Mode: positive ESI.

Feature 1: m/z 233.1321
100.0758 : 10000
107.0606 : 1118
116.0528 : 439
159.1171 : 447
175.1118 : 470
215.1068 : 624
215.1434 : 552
Small ions: 100.0758 C5H10NO+. Formula candidates: C10H21N2O2S+ (score 0.25, explains 44%). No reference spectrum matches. Retention 7.4 min.

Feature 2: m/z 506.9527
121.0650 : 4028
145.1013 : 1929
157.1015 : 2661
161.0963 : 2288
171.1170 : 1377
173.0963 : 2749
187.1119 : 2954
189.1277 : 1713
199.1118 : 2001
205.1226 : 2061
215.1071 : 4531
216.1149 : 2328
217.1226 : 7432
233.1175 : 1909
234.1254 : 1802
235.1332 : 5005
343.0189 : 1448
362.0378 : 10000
Small ions: 171.1170 C13H15+, 157.1015 C12H13+, 145.1013 C11H13+, 121.0650 C8H9O+. No confident formula. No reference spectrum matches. Retention 9.6 min.

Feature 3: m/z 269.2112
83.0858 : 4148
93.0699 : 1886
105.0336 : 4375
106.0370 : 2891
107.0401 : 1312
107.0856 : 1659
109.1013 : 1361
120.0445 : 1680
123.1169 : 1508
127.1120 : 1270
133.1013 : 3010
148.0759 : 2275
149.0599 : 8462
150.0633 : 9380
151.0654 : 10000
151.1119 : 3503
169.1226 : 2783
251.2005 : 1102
Composition C16H29O3+; not identified further. A better scan would help confirm this. Much of the strong signal is not assigned to this ion. Retention 10.1 min.

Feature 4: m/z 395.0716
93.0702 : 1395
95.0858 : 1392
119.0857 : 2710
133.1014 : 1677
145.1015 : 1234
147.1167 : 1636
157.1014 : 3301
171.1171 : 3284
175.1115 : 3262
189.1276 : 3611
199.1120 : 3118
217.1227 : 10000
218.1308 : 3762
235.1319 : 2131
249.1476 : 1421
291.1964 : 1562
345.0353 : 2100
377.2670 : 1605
Small ions: 171.1171 C13H15+, 157.1014 C12H13+, 147.1167 C11H15+, 145.1015 C11H13+, 133.1014 C10H13+, 119.0857 C9H11+, 95.0858 C7H11+, 93.0702 C7H9+. Formula candidates: C16H20BrN4O3+ (score 0.13, explains 92%). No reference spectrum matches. Retention 10.1 min.

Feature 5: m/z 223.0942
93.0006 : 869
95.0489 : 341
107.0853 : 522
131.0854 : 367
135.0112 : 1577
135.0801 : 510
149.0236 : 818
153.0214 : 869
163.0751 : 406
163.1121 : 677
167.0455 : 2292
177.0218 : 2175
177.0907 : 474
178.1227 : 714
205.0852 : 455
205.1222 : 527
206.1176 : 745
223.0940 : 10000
Ion formula probably C10H16NaO4+. Another ion of the same compound would help confirm this. Retention 4.2 min.

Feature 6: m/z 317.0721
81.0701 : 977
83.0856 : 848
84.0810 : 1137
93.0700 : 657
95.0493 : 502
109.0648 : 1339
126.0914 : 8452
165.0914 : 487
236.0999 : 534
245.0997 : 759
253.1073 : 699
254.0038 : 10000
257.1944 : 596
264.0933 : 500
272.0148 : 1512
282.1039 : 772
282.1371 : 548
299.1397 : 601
Mass differences fit C2H7N to 272.0148. Small ions: 109.0648 C7H9O+, 95.0493 C6H7O+, 93.0700 C7H9+, 84.0810 C5H10N+, 83.0856 C6H11+, 81.0701 C6H9+. Formula candidates: C13H18ClN2O3S+ (score 0.25, explains 75%). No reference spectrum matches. Retention 3.7 min.

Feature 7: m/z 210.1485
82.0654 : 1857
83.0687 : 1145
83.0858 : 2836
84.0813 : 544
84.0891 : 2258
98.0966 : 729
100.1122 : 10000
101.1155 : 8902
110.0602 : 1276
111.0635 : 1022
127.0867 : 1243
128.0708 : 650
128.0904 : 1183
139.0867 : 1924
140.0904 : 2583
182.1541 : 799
Ion formula probably C12H20NO2+. Retention 3.0 min.

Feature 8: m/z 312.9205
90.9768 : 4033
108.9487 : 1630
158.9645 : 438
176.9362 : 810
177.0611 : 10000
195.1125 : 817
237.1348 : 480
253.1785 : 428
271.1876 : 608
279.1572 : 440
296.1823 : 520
Likely inorganic or metal-containing ion. A better scan would help confirm this. Retention 0.6 min.

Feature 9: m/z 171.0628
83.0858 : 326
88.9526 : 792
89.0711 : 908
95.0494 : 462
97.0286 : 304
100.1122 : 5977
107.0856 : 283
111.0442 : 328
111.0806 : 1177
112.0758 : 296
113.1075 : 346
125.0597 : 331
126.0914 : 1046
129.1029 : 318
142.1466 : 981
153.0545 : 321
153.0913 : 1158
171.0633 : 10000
Ion formula probably C6H12NaO4+. The call may need more than this one scan. Retention 1.9 min.

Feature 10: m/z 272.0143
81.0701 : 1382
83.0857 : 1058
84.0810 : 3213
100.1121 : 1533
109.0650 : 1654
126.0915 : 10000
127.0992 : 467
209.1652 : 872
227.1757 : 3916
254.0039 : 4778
Mass differences fit H2O to 254.0039. No confident formula. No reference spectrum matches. Retention 3.8 min.

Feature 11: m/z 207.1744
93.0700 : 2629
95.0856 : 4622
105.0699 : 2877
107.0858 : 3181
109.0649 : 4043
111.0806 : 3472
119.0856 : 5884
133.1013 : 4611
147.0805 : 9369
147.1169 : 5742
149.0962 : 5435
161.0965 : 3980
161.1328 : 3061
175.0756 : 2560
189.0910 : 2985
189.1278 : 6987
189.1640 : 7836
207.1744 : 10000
Composition C14H23O+; not identified further. Retention 8.3 min.
Annotated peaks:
  93.0700: C7H9+
  95.0856: C7H11+
  105.0699: C8H9+
  107.0858: C8H11+
  109.0649: C7H9O+ (loss of C7H14)
  111.0806: C7H11O+ (loss of C7H12)
  119.0856: C9H11+ (loss of C5H12O)
  133.1013: C10H13+ (loss of C4H10O)
  147.1169: C11H15+ (loss of C3H8O)
  149.0962: C10H13O+ (loss of C4H10)
  161.1328: C12H17+ (loss of C2H6O)
  189.1640: C14H21+ (loss of H2O)
  207.1744: C14H23O+ (precursor)

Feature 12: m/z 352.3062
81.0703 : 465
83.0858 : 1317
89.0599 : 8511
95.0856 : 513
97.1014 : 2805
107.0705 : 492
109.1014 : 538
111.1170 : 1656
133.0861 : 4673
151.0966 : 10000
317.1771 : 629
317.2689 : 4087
C18H42NO5+; most likely C18H38O5 as [M+NH4]+. No structure assigned. Retention 8.9 min.
Annotated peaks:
  81.0703: C6H9+
  83.0858: C6H11+
  95.0856: C7H11+
  97.1014: C7H13+
  107.0705: C4H11O3+
  109.1014: C8H13+
  111.1170: C8H15+
  151.0966: C6H15O4+
  317.2689: C18H37O4+ (loss of H2O + NH3)
Possible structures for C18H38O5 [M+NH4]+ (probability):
  1-[2-[2-(2-hydroxyethoxy)ethoxy]ethoxy]dodecan-2-ol, CCCCCCCCCCC(O)COCCOCCOCCO, p=11%
  12-[2-[2-(2-hydroxyethoxy)ethoxy]ethoxy]dodecan-1-ol, OCCCCCCCCCCCCOCCOCCOCCO, p=3%
  not listed, p=86%

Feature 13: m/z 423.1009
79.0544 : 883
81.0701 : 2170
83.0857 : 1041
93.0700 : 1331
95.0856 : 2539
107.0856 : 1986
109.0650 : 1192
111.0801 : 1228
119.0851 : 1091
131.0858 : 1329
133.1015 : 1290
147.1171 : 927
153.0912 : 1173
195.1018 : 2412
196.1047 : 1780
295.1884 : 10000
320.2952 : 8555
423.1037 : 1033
Small ions: 153.0912 C9H13O2+, 147.1171 C11H15+, 133.1015 C10H13+, 131.0858 C10H11+, 119.0851 C9H11+, 111.0801 C7H11O+, 109.0650 C7H9O+, 107.0856 C8H11+, 95.0856 C7H11+, 93.0700 C7H9+, 83.0857 C6H11+, 81.0701 C6H9+, 79.0544 C6H7+. No confident formula. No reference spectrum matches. Retention 10.0 min.

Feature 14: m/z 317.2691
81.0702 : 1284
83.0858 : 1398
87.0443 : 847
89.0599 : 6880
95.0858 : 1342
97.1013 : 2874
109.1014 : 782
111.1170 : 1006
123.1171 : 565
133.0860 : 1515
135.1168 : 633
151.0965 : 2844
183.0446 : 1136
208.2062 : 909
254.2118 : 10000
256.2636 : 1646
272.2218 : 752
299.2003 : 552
Composition C18H37O4+; not identified further. Retention 8.9 min.
Annotated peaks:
  81.0702: C6H9+
  83.0858: C6H11+
  87.0443: C4H7O2+
  95.0858: C7H11+
  97.1013: C7H13+
  109.1014: C8H13+
  111.1170: C8H15+
  123.1171: C9H15+
  135.1168: C10H15+
  151.0965: C6H15O4+

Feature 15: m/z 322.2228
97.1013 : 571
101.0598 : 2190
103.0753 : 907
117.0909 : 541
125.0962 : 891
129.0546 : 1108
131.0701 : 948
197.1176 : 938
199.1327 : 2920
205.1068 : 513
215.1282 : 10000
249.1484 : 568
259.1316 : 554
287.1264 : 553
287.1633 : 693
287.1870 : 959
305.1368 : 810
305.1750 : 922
Composition C15H32NO6+; not identified further. Much of the strong signal is not assigned to this ion. Retention 7.8 min.

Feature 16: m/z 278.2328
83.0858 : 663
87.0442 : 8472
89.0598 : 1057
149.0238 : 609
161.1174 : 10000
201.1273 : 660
Ion formula probably C14H32NO4+. Another ion of the same compound would help confirm this. Retention 9.7 min.
Annotated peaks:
  83.0858: C6H11+
  87.0442: C4H7O2+
  161.1174: C8H17O3+

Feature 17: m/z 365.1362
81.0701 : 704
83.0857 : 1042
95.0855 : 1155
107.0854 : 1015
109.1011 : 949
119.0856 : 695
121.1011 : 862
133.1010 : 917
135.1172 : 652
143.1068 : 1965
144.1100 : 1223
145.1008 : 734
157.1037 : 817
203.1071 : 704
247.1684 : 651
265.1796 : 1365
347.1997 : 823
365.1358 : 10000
[M+Na]+ of C20H22O5; probably Di(propylene glycol) dibenzoate, CC(COCC(C)OC(=O)c1ccccc1)OC(=O)c1ccccc1 or a near isomer. Another ion of the same compound would help confirm this. Retention 10.5 min.
Annotated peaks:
  81.0701: C6H9+
  83.0857: C6H11+
  95.0855: C7H11+
  107.0854: C8H11+
  109.1011: C8H13+
  119.0856: C9H11+
  121.1011: C9H13+
  133.1010: C10H13+
  135.1172: C10H15+
  143.1068: C8H15O2+
  145.1008: C11H13+
  203.1071: C13H15O2+
  365.1358: C20H22NaO5+ (precursor)

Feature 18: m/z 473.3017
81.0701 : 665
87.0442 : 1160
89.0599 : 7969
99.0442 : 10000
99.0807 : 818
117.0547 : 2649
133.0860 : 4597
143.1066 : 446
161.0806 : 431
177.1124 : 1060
Small ions: 133.0860 C6H13O3+, 117.0547 C5H9O3+, 99.0807 C6H11O+, 99.0442 C5H7O2+, 89.0599 C4H9O2+, 87.0442 C4H7O2+, 81.0701 C6H9+. Possible markers: 133.0860 (polyethylene glycol unit), 89.0599 (polyethylene glycol unit). Formula candidates: C25H46O6P+ (score 0.15, explains 93%). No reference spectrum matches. Retention 6.3 min.

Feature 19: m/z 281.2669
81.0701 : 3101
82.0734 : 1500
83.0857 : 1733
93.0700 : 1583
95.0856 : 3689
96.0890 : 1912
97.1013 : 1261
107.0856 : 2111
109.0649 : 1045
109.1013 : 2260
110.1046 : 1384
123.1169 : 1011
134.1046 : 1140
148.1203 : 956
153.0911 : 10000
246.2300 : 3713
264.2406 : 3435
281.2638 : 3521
Composition C18H34NO+; not identified further. The selected precursor is its M+1 isotope peak. Retention 10.7 min.

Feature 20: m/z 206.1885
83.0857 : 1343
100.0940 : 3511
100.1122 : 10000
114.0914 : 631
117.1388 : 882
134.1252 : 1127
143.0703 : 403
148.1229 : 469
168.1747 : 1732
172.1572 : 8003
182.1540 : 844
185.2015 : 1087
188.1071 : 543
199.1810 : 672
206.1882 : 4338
Small ions: 168.1747 C11H22N+, 100.1122 C6H14N+, 83.0857 C6H11+. No confident formula. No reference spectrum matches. Retention 3.2 min.

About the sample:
Source given for the study: environmental samples
Instrument: Q Exactive
Sample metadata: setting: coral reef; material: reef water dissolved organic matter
Study: Moorea2021 Diel PearlJam Recharge
MassIVE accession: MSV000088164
